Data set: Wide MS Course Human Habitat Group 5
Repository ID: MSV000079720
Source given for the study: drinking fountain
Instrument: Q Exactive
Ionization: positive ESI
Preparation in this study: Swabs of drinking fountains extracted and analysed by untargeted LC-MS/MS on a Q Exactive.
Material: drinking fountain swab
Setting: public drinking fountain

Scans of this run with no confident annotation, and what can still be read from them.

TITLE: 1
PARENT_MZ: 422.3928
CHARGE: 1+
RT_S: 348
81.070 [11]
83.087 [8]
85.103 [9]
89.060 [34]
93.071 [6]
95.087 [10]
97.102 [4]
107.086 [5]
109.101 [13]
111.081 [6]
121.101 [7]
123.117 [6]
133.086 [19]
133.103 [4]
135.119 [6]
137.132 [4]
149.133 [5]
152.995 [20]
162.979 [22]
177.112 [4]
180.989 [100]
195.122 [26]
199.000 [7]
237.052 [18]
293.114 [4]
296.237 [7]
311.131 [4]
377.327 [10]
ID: Low-mass fragments fit 149.133 C11H17+, 123.117 C9H15+, 111.081 C7H11O+, 109.101 C8H13+, 107.086 C8H11+, 89.060 C4H9O2+, 81.070 C6H9+. Possible markers: 89.060 (polyethylene glycol unit).

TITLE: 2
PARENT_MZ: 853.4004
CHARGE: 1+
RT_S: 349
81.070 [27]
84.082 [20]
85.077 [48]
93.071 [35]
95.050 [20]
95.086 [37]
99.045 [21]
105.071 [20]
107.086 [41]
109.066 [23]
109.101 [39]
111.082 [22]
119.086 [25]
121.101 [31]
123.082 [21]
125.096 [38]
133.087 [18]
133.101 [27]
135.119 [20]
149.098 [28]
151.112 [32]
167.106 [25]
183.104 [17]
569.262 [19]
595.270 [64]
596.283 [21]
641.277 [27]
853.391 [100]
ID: Low-mass fragments fit 151.112 C10H15O+, 119.086 C9H11+, 109.101 C8H13+, 107.086 C8H11+, 95.086 C7H11+, 93.071 C7H9+, 85.077 C4H9N2+, 81.070 C6H9+.

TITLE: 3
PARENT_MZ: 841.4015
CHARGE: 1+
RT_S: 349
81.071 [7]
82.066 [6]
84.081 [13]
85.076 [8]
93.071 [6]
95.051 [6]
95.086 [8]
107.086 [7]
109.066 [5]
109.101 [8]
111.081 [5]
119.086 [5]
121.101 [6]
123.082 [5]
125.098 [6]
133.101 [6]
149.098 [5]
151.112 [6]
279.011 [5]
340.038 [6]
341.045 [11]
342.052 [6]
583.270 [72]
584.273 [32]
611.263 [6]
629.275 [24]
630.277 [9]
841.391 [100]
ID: Low-mass fragments fit 119.086 C9H11+, 111.081 C7H11O+, 109.101 C8H13+, 107.086 C8H11+, 95.086 C7H11+, 85.076 C4H9N2+, 84.081 C5H10N+, 82.066 C5H8N+. Possible markers: 84.081 (lysine or pipecolate immonium).

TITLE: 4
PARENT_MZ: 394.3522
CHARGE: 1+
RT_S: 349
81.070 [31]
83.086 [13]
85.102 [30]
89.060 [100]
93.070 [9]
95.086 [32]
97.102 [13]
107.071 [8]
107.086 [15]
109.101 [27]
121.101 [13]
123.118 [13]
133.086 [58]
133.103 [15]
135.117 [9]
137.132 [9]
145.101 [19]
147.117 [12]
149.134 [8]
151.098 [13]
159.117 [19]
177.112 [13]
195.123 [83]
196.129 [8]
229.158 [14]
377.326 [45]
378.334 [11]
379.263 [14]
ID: Ion formula probably C21H48NO5+. (p = 0.62).
Assigned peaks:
m/z 377.326 C21H45O5+
m/z 195.123 C8H19O5+
m/z 159.117 C12H15+
m/z 147.117 C11H15+
m/z 145.101 C11H13+
m/z 137.132 C10H17+
m/z 135.117 C10H15+
m/z 109.101 C8H13+
m/z 107.086 C8H11+
m/z 107.071 C4H11O3+
m/z 97.102 C7H13+
m/z 95.086 C7H11+
m/z 93.070 C7H9+
m/z 85.102 C6H13+
m/z 83.086 C6H11+
m/z 81.070 C6H9+
Possible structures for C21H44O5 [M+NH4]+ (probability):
2-[2-[2-(2-tridecoxyethoxy)ethoxy]ethoxy]ethanol, CCCCCCCCCCCCCOCCOCCOCCOCCO 0.29
other 0.71

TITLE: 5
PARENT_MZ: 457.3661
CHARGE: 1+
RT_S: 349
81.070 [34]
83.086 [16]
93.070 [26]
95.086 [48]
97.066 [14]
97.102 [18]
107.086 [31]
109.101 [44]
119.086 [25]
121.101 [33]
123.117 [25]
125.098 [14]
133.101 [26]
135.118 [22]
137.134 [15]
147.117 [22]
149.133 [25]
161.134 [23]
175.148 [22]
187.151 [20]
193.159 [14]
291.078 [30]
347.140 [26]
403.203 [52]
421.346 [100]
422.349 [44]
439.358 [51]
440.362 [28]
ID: Neutral losses: 2 H2O to 421.346. Low-mass fragments fit 149.133 C11H17+, 147.117 C11H15+, 123.117 C9H15+, 119.086 C9H11+, 109.101 C8H13+, 107.086 C8H11+, 97.102 C7H13+, 95.086 C7H11+, 93.070 C7H9+, 83.086 C6H11+, 81.070 C6H9+.

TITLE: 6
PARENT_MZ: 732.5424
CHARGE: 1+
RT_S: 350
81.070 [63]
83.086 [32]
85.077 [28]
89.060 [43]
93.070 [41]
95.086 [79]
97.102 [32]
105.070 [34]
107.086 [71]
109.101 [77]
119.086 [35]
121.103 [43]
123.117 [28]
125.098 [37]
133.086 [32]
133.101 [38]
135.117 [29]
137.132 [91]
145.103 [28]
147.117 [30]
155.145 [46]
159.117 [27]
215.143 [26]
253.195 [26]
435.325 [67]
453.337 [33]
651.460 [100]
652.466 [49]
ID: Low-mass fragments fit 159.117 C12H15+, 147.117 C11H15+, 137.132 C10H17+, 135.117 C10H15+, 123.117 C9H15+, 119.086 C9H11+, 109.101 C8H13+, 107.086 C8H11+, 105.070 C8H9+, 97.102 C7H13+, 95.086 C7H11+, 93.070 C7H9+, 89.060 C4H9O2+, 85.077 C4H9N2+, 83.086 C6H11+, 81.070 C6H9+. Possible markers: 89.060 (polyethylene glycol unit).

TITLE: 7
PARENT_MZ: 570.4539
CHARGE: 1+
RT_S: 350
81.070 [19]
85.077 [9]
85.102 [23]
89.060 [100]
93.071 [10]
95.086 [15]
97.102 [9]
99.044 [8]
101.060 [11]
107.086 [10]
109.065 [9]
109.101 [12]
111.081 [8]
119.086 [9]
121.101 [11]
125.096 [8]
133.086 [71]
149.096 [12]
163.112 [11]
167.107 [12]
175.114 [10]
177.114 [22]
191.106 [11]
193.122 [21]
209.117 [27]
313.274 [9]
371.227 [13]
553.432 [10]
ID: Ion formula probably C29H64NO9+. A better scan would help confirm this. (p = 0.62).
Assigned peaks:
m/z 553.432 C29H61O9+
m/z 371.227 C16H35O9+
m/z 313.274 C19H37O3+
m/z 209.117 C12H17O3+
m/z 193.122 C12H17O2+
m/z 191.106 C12H15O2+
m/z 177.114 C11H15NO+•
m/z 167.107 C10H15O2+
m/z 163.112 C11H15O+
m/z 119.086 C9H11+
m/z 111.081 C7H11O+
m/z 109.101 C8H13+
m/z 109.065 C7H9O+
m/z 107.086 C8H11+
m/z 101.060 C5H9O2+
m/z 99.044 C5H7O2+
m/z 97.102 C7H13+
m/z 95.086 C7H11+
m/z 89.060 C4H9O2+
m/z 85.102 C6H13+
m/z 81.070 C6H9+

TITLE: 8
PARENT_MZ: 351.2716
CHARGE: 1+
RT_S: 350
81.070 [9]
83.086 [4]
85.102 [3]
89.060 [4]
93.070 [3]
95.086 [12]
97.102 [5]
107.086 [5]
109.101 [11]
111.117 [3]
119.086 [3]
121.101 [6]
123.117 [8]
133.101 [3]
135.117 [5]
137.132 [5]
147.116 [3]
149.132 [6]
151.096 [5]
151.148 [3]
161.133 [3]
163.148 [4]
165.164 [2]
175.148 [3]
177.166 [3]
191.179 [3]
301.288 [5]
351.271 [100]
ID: Low-mass fragments fit 165.164 C12H21+, 163.148 C12H19+, 161.133 C12H17+, 151.148 C11H19+, 149.132 C11H17+, 147.116 C11H15+, 137.132 C10H17+, 135.117 C10H15+, 123.117 C9H15+, 119.086 C9H11+, 111.117 C8H15+, 109.101 C8H13+, 107.086 C8H11+, 97.102 C7H13+, 95.086 C7H11+, 93.070 C7H9+, 89.060 C4H9O2+, 85.102 C6H13+, 83.086 C6H11+, 81.070 C6H9+. Possible markers: 89.060 (polyethylene glycol unit).

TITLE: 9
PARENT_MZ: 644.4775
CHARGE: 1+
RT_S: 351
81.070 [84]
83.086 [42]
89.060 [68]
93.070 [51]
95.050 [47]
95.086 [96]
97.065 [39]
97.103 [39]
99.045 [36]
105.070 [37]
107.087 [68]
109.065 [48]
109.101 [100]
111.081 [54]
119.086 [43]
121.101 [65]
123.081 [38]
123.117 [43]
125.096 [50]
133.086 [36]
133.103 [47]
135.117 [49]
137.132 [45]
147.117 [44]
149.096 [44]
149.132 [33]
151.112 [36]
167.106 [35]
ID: Low-mass fragments fit 149.132 C11H17+, 147.117 C11H15+, 137.132 C10H17+, 135.117 C10H15+, 123.117 C9H15+, 119.086 C9H11+, 111.081 C7H11O+, 109.101 C8H13+, 109.065 C7H9O+, 105.070 C8H9+, 99.045 C5H7O2+, 97.065 C6H9O+, 95.086 C7H11+, 95.050 C6H7O+, 93.070 C7H9+, 89.060 C4H9O2+, 83.086 C6H11+, 81.070 C6H9+. Possible markers: 89.060 (polyethylene glycol unit).

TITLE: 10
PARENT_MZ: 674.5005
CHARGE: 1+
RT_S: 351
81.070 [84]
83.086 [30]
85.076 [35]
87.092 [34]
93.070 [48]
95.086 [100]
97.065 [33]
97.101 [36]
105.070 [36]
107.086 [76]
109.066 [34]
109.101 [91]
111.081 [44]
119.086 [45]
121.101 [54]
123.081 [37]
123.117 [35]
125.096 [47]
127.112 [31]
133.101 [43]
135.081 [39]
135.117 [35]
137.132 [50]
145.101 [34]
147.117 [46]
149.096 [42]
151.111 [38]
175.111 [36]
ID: Candidate ion formulas, none certain: C40H68NO7+ (96% of fragment height). Under C40H68NO7+: peaks explained: 175.111 C12H15O+, 151.111 C10H15O+, 147.117 C11H15+, 145.101 C11H13+, 137.132 C10H17+, 135.117 C10H15+, 127.112 C8H15O+, 123.117 C9H15+, 119.086 C9H11+, 111.081 C7H11O+, 109.101 C8H13+, 107.086 C8H11+, 105.070 C8H9+, 97.101 C7H13+, 97.065 C6H9O+, 95.086 C7H11+, 93.070 C7H9+, 83.086 C6H11+, 81.070 C6H9+.

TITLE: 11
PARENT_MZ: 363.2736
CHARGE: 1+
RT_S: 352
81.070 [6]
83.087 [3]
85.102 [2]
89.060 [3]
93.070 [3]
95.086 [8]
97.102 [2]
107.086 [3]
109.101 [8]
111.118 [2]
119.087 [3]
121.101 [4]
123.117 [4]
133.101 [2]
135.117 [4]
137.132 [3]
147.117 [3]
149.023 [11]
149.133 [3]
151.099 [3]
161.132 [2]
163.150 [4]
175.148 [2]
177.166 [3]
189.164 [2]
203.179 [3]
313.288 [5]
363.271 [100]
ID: Low-mass fragments fit 161.132 C12H17+, 149.133 C11H17+, 147.117 C11H15+, 137.132 C10H17+, 135.117 C10H15+, 123.117 C9H15+, 109.101 C8H13+, 107.086 C8H11+, 97.102 C7H13+, 95.086 C7H11+, 93.070 C7H9+, 89.060 C4H9O2+, 81.070 C6H9+. Possible markers: 89.060 (polyethylene glycol unit).

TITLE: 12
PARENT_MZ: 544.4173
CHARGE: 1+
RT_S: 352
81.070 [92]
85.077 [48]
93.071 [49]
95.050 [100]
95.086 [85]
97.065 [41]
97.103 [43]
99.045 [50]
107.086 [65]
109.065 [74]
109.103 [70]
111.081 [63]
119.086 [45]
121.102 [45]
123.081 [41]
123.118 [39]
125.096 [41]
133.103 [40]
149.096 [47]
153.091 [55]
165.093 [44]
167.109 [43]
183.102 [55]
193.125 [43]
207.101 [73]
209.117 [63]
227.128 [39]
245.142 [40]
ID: Ion formula probably C30H58NO7+. A better scan would help confirm this. (p = 0.71).
Assigned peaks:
m/z 245.142 C15H19NO2+•
m/z 227.128 C12H19O4+
m/z 209.117 C12H17O3+
m/z 207.101 C12H15O3+
m/z 183.102 C10H15O3+
m/z 119.086 C9H11+
m/z 111.081 C7H11O+
m/z 109.065 C7H9O+
m/z 107.086 C8H11+
m/z 99.045 C5H7O2+
m/z 97.065 C6H9O+
m/z 95.086 C7H11+
m/z 95.050 C6H7O+
m/z 81.070 C6H9+

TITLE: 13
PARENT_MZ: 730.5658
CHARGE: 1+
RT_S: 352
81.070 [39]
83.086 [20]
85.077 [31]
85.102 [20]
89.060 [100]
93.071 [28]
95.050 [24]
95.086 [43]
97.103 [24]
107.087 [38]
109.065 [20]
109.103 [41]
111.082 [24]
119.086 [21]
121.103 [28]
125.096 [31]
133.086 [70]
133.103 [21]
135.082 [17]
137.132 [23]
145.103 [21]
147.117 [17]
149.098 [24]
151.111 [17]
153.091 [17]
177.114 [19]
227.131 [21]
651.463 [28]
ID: Ion formula probably C37H80NO12+. Likely class: Organooxygen compounds. A better scan would help confirm this. (p = 0.86).
Assigned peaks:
m/z 227.131 C15H17NO+•
m/z 177.114 C11H15NO+•
m/z 151.111 C10H15O+
m/z 147.117 C11H15+
m/z 137.132 C10H17+
m/z 119.086 C9H11+
m/z 109.065 C7H9O+
m/z 95.086 C7H11+
m/z 95.050 C6H7O+
m/z 89.060 C4H9O2+
m/z 85.102 C6H13+
m/z 83.086 C6H11+
m/z 81.070 C6H9+

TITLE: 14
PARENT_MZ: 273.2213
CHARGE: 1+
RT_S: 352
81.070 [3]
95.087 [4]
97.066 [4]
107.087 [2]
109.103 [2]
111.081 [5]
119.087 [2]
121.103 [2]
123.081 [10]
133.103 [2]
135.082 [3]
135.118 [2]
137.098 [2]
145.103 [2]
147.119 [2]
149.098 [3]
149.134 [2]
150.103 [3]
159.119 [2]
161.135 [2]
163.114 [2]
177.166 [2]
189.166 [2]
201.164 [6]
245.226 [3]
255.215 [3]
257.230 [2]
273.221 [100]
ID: Ion formula C19H29O+; adduct and structure open. A better scan would help confirm this.

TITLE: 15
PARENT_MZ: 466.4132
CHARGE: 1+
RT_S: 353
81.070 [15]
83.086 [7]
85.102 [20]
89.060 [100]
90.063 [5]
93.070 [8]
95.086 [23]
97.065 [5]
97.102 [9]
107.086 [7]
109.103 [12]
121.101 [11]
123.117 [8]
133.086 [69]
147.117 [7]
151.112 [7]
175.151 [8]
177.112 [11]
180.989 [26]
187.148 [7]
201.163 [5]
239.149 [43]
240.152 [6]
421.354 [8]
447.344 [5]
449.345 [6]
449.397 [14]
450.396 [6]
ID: Low-mass fragments fit 147.117 C11H15+, 123.117 C9H15+, 107.086 C8H11+, 97.102 C7H13+, 97.065 C6H9O+, 95.086 C7H11+, 93.070 C7H9+, 89.060 C4H9O2+, 85.102 C6H13+, 83.086 C6H11+, 81.070 C6H9+. Possible markers: 89.060 (polyethylene glycol unit).
